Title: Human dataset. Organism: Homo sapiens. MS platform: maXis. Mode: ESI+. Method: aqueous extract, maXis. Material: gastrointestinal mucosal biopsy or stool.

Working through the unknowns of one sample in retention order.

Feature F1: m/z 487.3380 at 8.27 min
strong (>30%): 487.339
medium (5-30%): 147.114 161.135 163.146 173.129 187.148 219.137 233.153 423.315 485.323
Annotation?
Best ion formula, uncertain: C30H47O5+. A better scan would help confirm this.

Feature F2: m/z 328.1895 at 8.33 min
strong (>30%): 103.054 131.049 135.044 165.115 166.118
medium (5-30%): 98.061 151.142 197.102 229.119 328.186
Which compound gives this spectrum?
The ion is C20H26NO3+.

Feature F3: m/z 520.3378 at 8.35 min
strong (>30%): 184.073 [C5H15NO4P+]
medium (5-30%): 185.074 518.334
weak (<5%): 124.999 [C2H6O4P+] 261.144 337.274 [C21H37O3+] 479.312 [C24H48O7P+ loss of C2H3N] 517.383 518.388
Which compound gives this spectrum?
A weak lead: LPC 18:2, C26H50NO7P, [M+H]+.

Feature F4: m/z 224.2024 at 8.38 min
strong (>30%): 168.138 [C10H18NO+ loss of C4H8] 224.200 [C14H26NO+ precursor]
medium (5-30%): 95.051 98.061 [C5H8NO+] 109.066 [C7H9O+] 109.102 [C8H13+] 123.117 [C9H15+] 133.102 151.111 [C10H15O+ loss of C4H11N] 154.122 [C9H16NO+ loss of C5H10]
Identity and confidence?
Likely formula C14H25NO ([M+H]+, ion C14H26NO+).

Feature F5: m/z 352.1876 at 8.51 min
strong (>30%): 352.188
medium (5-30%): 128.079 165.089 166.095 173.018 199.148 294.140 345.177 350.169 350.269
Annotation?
Best ion formula, uncertain: C20H27NNaO3+. Another ion of the same compound would help confirm this.

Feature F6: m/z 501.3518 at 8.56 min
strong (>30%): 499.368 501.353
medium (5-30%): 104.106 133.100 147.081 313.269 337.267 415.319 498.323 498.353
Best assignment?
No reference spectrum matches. Formula: undetermined.

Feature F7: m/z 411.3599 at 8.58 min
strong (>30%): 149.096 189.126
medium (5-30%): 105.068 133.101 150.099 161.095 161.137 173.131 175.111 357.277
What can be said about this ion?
Best ion formula, uncertain: C29H47O+. Some main peaks are unassigned, so the spectrum may be mixed.

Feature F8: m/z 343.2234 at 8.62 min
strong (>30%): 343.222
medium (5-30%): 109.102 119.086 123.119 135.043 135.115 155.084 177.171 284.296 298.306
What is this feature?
Best ion formula, uncertain: C20H32NaO3+. A better scan would help confirm this. Some main peaks are unassigned, so the spectrum may be mixed.

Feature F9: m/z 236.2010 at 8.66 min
strong (>30%): 236.200 [C15H26NO+ precursor]
medium (5-30%): 112.076 [C6H10NO+] 138.091 [C8H12NO+ loss of C7H14] 151.111 [C10H15O+ loss of C5H11N] 208.205 [C14H26N+ loss of CO]
weak (<5%): 95.049 [C6H7O+] 124.113 [C8H14N+] 133.101 [C10H13+] 152.108 164.107 [C10H14NO+ loss of C5H12]
Identity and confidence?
Probably FA 10:2 amide of piperidine, C15H25NO, as [M+H]+.

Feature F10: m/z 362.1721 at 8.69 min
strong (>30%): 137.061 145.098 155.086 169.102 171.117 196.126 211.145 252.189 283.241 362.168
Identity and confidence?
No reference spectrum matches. Formula: undetermined. Small ions: 171.117 C13H15+, 169.102 C13H13+, 155.086 C12H11+.

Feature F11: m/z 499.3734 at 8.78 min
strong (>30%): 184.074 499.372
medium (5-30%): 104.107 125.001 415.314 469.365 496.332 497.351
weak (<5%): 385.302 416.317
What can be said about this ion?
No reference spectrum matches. Formula: undetermined. Losses from the precursor: CH2O to 469.365. Small ions: 104.107 C5H14NO+.

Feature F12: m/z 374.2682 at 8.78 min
strong (>30%): 123.045 [C7H7O2+] 374.267 [C23H36NO3+ precursor]
medium (5-30%): 107.048 [C7H7O+] 149.059 [C9H9O2+] 159.116 [C12H15+] 161.133 [C12H17+] 163.075 [C10H11O2+] 301.178 357.275 372.242
Best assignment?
Best ion formula, uncertain: C23H36NO3+.

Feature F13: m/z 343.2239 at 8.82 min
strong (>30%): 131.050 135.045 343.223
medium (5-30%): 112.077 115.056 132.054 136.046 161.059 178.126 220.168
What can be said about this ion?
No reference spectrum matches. Formula: undetermined.

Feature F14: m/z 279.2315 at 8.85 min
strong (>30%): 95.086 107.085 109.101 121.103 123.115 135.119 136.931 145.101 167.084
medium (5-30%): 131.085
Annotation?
The ion is C18H31O2+. A better scan would help confirm this. Some main peaks are unassigned, so the spectrum may be mixed.

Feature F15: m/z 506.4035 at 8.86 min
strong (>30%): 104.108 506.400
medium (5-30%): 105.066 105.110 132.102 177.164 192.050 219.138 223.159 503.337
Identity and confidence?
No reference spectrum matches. Formula: undetermined. Small ions: 132.102 C6H14NO2+, 105.066 C3H9N2O2+.

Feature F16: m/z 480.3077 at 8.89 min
strong (>30%): 165.091 [C10H13O2+] 339.288 [C21H39O3+]
medium (5-30%): 104.109 149.095 166.095 184.072 [C9H12O4+•] 203.106 [C13H15O2+] 205.122 [C13H17O2+] 308.294 [C20H38NO+] 340.288
Annotation?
The ion is C23H47NO7P+. A better scan would help confirm this.

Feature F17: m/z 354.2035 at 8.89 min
strong (>30%): 135.044 [C8H7O2+]
medium (5-30%): 93.070 [C7H9+] 131.085 [C10H11+] 133.101 [C10H13+] 135.117 [C10H15+] 145.104 163.142 215.104 215.179 [C16H23+] 255.139 [C17H19O2+ loss of C5H9NO]
What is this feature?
Best ion formula, uncertain: C22H28NO3+. A better scan would help confirm this.

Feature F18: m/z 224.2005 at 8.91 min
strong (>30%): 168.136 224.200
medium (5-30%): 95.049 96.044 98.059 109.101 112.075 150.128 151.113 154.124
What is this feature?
The ion is C14H26NO+.

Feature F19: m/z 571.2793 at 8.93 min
strong (>30%): 192.101 [C11H14NO2+] 201.054 [C12H9O3+] 310.144 [C19H20NO3+] 338.137 [C20H20NO4+] 373.106 [C23H17O5+] 486.190 [C29H28NO6+ loss of C5H11N] 487.192
medium (5-30%): 112.076 [C6H10NO+] 336.158 [C21H22NO3+] 458.194 [C28H28NO5+]
Best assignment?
[M+H]+ of C34H38N2O6; a weak lead is O=C(C1C=CC(c2ccc3c(c2)OCO3)C(C=Cc2ccc3c(c2)OCO3)C1C(=O)N1CCCCC1)N1CCCCC1 or something close to it.
Ranked candidates for C34H38N2O6 [M+H]+: O=C(C1C=CC(c2ccc3c(c2)OCO3)C(C=Cc2ccc3c(c2)OCO3)C1C(=O)N1CCCCC1)N1CCCCC1 0.29; O=C(C1C=CC(c2ccc3c(c2)OCO3)C(C(=O)N2CCCCC2)C1C=Cc1ccc2c(c1)OCO2)N1CCCCC1 0.13; Pipercyclobutanamide A(rel), O=C(C=CC1C(C=Cc2ccc3c(c2)OCO3)C(C(=O)N2CCCCC2)C1c1ccc2c(c1)OCO2)N1CCCCC1 0.05; O=C(C=CC1C(c2ccc3c(c2)OCO3)C=CC(C(=O)N2CCCCC2)C1c1ccc2c(c1)OCO2)N1CCCCC1 0.05; O=C(C1C(C=Cc2ccc3c(c2)OCO3)C(C=Cc2ccc3c(c2)OCO3)C1C(=O)N1CCCCC1)N1CCCCC1 0.03; not listed 0.45

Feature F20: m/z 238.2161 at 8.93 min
strong (>30%): 168.138 [C10H18NO+ loss of C5H10] 238.215 [C15H28NO+ precursor]
medium (5-30%): 98.061 [C5H8NO+] 105.071 [C8H9+] 109.102 [C8H13+] 112.075 [C6H10NO+] 123.118 [C9H15+] 133.101 150.129 151.112 [C10H15O+ loss of C5H13N]
Which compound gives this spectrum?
A weak lead: FA 10:2 amide of 2-methylbutylamine, C15H27NO, [M+H]+.

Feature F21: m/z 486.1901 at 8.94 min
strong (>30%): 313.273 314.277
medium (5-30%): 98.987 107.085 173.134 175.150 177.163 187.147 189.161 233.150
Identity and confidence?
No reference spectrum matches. Formula: undetermined. Small ions: 107.085 C8H11+.

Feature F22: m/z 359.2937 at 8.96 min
strong (>30%): 107.086 [C8H11+] 109.102 [C8H13+] 121.102 [C9H13+] 133.102 [C10H13+] 135.117 [C10H15+] 149.132 [C11H17+] 163.148 [C12H19+] 195.136 359.293 [C24H39O2+ precursor]
medium (5-30%): 249.184 [C16H25O2+]
What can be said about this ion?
[M+H-H2O]+ of C24H40O3; a weak lead is Lithocholic acid, CC(CCC(=O)O)C1CCC2C3CCC4CC(O)CCC4(C)C3CCC12C or something close to it.
Ranked candidates for C24H40O3 [M+H-H2O]+: Lithocholic acid, CC(CCC(=O)O)C1CCC2C3CCC4CC(O)CCC4(C)C3CCC12C 0.48; CC(CCC(=O)O)C1CCC2C3CCC4CCCC(O)C4(C)C3CCC12C 0.04; CC(CCC1CCC2C3CCC4CC(O)CCC4(C)C3CCC12C)C(=O)O 0.03; not listed 0.45

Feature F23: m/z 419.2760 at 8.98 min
strong (>30%): 419.276 [C23H40NaO5+ precursor]
medium (5-30%): 109.103 135.116 [C10H15+] 137.060 [C8H9O2+] 145.102 [C11H13+] 147.116 [C11H15+] 159.116 [C12H15+] 161.132 [C12H17+] 177.090 383.328
Best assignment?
Likely formula C23H40O5 ([M+Na]+, ion C23H40NaO5+).

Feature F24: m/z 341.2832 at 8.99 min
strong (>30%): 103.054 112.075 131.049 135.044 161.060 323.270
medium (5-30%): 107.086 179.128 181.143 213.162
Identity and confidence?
The ion is C24H37O+. A better scan would help confirm this. Some main peaks are unassigned, so the spectrum may be mixed.

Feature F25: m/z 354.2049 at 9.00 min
strong (>30%): 135.044 [C8H7O2+]
medium (5-30%): 103.054 [C8H7+] 131.050 [C9H7O+] 136.048 147.116 161.058 185.058 255.138 [C17H19O2+ loss of C5H9NO] 296.295 354.206 [C22H28NO3+ precursor]
What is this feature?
Best ion formula, uncertain: C22H28NO3+. A better scan would help confirm this.

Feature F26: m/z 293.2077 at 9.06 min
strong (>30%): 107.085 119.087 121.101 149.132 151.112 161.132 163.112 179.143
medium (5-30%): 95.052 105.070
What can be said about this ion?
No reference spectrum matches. Formula: undetermined.

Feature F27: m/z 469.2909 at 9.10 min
strong (>30%): 98.985 [H4O4P+] 155.011 [C3H8O5P+]
medium (5-30%): 147.116 [C11H15+] 149.132 [C11H17+] 163.147 173.021 [C3H10O6P+] 176.108 215.176 432.326 469.290 [C22H46O8P+ precursor]
Which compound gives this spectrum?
A weak lead: LPG O-16:1, C22H45O8P, [M+H]+.

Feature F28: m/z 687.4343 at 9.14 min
strong (>30%): 344.221 [C21H30NO3+]
medium (5-30%): 135.044 [C8H7O2+] 222.185 [C14H24NO+] 345.224 366.204
weak (<5%): 343.224 [C17H31N2O5+]
Annotation?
Best ion formula, uncertain: C42H59N2O6+. Likely class: Benzodioxoles.

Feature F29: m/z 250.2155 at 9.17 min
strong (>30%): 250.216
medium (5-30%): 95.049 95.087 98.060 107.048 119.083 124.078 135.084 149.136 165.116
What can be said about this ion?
The ion is C16H28NO+.

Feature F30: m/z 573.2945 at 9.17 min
strong (>30%): 112.075 [C6H10NO+] 135.044 [C8H7O2+] 192.102 [C11H14NO2+] 251.073 286.142 [C17H20NO3+] 312.159 [C19H22NO3+] 460.209 486.189 [C29H28NO6+ loss of C5H13N] 488.202 573.295 [C34H41N2O6+ precursor]
Which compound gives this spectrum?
Likely formula C34H40N2O6 ([M+H]+, ion C34H41N2O6+). Likely class: Benzodioxoles.
